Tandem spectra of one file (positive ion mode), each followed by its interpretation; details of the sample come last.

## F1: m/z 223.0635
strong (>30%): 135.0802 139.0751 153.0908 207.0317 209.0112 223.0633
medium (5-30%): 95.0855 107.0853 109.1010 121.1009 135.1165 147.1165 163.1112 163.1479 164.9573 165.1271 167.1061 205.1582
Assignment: Low-mass fragments fit 107.0853 C8H11+, 95.0855 C7H11+. RT 743 s.

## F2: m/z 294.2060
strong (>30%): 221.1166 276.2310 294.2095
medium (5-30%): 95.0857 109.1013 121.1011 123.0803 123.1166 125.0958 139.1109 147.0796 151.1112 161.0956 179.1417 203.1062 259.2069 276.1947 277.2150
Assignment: Precursor loses H2O to 276.1947. Low-mass fragments fit 123.1166 C9H15+, 121.1011 C9H13+, 109.1013 C8H13+, 95.0857 C7H11+. RT 748 s.

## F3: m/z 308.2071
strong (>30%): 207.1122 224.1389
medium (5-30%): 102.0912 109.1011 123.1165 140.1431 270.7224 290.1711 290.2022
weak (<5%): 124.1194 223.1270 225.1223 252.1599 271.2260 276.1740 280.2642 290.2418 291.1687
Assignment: Low-mass fragments fit 140.1431 C9H18N+. RT 780 s.

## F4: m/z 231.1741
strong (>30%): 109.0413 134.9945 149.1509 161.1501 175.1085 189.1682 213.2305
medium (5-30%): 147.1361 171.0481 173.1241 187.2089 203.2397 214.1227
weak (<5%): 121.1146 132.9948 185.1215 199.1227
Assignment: The ion is C16H23O+. This scan alone may not settle the call. Much of the strong signal is not assigned to this ion. RT 739 s.

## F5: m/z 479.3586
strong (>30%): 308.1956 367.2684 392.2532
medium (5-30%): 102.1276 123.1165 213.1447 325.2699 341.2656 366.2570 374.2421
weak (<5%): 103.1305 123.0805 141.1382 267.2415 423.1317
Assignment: Low-mass fragments fit 123.1165 C9H15+, 102.1276 C6H16N+. Ranked ion formulas (unconfirmed): C26H47N4O4+ (85% of fragment height). RT 756 s.

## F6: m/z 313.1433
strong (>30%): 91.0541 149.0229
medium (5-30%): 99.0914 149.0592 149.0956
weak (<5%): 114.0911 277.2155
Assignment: Tentatively Benzyl butyl phthalate, CCCCOC(=O)c1ccccc1C(=O)OCc1ccccc1 or a related isomer (C19H20O4, [M+H]+). RT 853 s.
Peak assignments: 91.0541 C7H7+; 149.0229 C8H5O3+; 149.0592 C9H9O2+; 149.0956 C10H13O+
Structure candidates for C19H20O4 [M+H]+, most likely first: Benzyl butyl phthalate, CCCCOC(=O)c1ccccc1C(=O)OCc1ccccc1 (36%); other (64%)

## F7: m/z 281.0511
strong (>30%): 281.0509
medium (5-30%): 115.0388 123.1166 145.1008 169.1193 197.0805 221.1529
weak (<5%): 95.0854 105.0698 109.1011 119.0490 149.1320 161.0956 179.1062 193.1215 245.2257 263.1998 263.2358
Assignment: Low-mass fragments fit 115.0388 C5H7O3+. RT 821 s.

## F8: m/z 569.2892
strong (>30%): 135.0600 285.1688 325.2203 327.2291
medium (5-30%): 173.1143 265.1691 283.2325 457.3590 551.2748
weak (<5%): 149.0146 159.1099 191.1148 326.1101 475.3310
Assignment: Ion formula probably C36H41O6+. This scan alone may not settle the call. Much of the strong signal is not assigned to this ion. RT 847 s.

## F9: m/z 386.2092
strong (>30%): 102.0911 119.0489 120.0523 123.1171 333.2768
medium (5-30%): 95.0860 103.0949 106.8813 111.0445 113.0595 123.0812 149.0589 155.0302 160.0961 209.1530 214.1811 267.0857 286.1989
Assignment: Low-mass fragments fit 123.1171 C9H15+, 123.0812 C8H11O+, 111.0445 C6H7O2+, 95.0860 C7H11+. RT 731 s.

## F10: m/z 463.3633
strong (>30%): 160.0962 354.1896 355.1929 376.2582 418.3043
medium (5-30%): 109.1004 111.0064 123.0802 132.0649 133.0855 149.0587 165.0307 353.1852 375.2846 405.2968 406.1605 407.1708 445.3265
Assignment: Precursor loses C2H7N to 418.3043. Low-mass fragments fit 132.0649 C5H10NO3+, 109.1004 C8H13+. RT 795 s.

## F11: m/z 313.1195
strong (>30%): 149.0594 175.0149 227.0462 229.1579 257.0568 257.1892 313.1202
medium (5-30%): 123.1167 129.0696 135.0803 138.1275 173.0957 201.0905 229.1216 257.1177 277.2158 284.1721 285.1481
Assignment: Precursor loses C4H8 to 257.0568. Low-mass fragments fit 138.1275 C9H16N+, 129.0696 C10H9+, 123.1167 C9H15+. RT 734 s.

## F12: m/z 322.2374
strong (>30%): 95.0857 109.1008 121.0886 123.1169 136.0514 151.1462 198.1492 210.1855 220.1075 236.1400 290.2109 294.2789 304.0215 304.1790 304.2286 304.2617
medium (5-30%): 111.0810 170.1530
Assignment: Precursor loses CH4O to 290.2109. Low-mass fragments fit 123.1169 C9H15+, 111.0810 C7H11O+, 109.1008 C8H13+, 95.0857 C7H11+. RT 792 s.

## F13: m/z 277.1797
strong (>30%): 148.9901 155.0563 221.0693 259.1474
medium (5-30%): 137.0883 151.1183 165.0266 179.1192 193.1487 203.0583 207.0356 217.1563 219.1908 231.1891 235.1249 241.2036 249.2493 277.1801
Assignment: The ion is C17H25O3+. This scan alone may not settle the call. Much of the strong signal is not assigned to this ion. RT 745 s.

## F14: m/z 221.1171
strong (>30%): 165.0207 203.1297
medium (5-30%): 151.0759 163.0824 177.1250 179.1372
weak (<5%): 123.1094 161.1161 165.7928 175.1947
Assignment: The ion is C13H17O3+. This scan alone may not settle the call. Much of the strong signal is not assigned to this ion. RT 819 s.

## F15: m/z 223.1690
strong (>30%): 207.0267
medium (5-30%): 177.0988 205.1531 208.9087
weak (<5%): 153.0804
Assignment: Reads as siloxane background ion. This scan alone may not settle the call. RT 812 s.

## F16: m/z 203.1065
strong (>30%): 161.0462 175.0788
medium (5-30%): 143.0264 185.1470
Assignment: The ion is C13H15O2+. This scan alone may not settle the call. Much of the strong signal is not assigned to this ion. RT 760 s.

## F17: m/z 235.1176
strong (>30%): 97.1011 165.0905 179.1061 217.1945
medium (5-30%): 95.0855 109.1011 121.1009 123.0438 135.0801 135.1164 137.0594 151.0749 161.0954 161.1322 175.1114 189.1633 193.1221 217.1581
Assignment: Low-mass fragments fit 97.1011 C7H13+, 95.0855 C7H11+. RT 765 s.

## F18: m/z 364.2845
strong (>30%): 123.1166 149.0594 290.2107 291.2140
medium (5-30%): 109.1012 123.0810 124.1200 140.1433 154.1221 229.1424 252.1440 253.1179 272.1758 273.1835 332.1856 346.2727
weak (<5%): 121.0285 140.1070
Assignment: Ion formula probably C22H38NO3+. This scan alone may not settle the call. RT 760 s.
Peak assignments: 109.1012 C8H13+; 121.0285 C7H5O2+; 123.0810 C8H11O+; 123.1166 C9H15+; 140.1070 C8H14NO+; 140.1433 C9H18N+; 149.0594 C9H9O2+; 154.1221 C9H16NO+; 290.2107 C18H28NO2+; 346.2727 C22H36NO2+

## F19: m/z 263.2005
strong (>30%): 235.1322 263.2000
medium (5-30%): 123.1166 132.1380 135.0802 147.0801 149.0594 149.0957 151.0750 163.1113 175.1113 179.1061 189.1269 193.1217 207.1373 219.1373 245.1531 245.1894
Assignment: Ion formula probably C17H27O2+. RT 730 s.
Peak assignments: 123.1166 C9H15+; 135.0802 C9H11O+; 147.0801 C10H11O+; 149.0594 C9H9O2+; 149.0957 C10H13O+; 151.0750 C9H11O2+; 163.1113 C11H15O+; 175.1113 C12H15O+; 179.1061 C11H15O2+; 189.1269 C13H17O+; 193.1217 C12H17O2+; 207.1373 C13H19O2+; 219.1373 C14H19O2+; 245.1894 C17H25O+; 263.2000 precursor

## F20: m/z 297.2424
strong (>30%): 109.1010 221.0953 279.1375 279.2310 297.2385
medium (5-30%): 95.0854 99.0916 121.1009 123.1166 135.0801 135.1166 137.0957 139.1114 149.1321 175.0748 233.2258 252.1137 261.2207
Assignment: Ion C18H33O3+, likely [M+H]+ of C18H32O3; structure open. RT 740 s.
Peak assignments: 95.0854 C7H11+; 109.1010 C8H13+; 121.1009 C9H13+; 123.1166 C9H15+; 135.0801 C9H11O+; 135.1166 C10H15+; 137.0957 C9H13O+; 139.1114 C9H15O+; 149.1321 C11H17+; 233.2258 C17H29+; 261.2207 C18H29O+; 279.2310 C18H31O2+; 297.2385 precursor

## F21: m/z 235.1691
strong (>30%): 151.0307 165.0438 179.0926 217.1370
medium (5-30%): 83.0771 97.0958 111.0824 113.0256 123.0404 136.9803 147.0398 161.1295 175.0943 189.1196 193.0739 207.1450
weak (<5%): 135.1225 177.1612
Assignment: The ion is C15H23O2+. This scan alone may not settle the call. Much of the strong signal is not assigned to this ion. RT 832 s.

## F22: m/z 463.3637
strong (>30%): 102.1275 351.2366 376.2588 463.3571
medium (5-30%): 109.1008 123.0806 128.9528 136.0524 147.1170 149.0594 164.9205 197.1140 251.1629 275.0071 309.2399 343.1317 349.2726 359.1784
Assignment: Low-mass fragments fit 147.1170 C11H15+, 123.0806 C8H11O+, 109.1008 C8H13+, 102.1275 C6H16N+. Ranked ion formulas (unconfirmed): C26H47N4O3+ (64% of fragment height). RT 726 s.

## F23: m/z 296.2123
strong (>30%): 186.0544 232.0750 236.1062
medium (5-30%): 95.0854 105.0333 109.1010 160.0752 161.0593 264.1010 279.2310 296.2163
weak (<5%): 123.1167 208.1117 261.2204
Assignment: Low-mass fragments fit 109.1010 C8H13+, 95.0854 C7H11+. RT 793 s.

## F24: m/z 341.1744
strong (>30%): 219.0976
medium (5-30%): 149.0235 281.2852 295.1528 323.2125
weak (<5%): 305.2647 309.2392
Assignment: The ion is C21H25O4+. This scan alone may not settle the call. Much of the strong signal is not assigned to this ion. RT 743 s.

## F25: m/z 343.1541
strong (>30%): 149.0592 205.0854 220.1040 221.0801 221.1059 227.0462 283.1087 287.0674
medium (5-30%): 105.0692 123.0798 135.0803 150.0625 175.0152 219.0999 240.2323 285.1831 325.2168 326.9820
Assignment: Probably not a sample metabolite as such: calcium adduct ion, CaC14H27N2O5+. RT 781 s.

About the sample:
Organism: Homo sapiens
MS platform: LTQ Orbitrap Velos
Time: 36 h
Method: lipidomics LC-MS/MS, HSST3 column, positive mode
Material: primary lung fibroblasts
Treatment: mock infection (control)
Dataset: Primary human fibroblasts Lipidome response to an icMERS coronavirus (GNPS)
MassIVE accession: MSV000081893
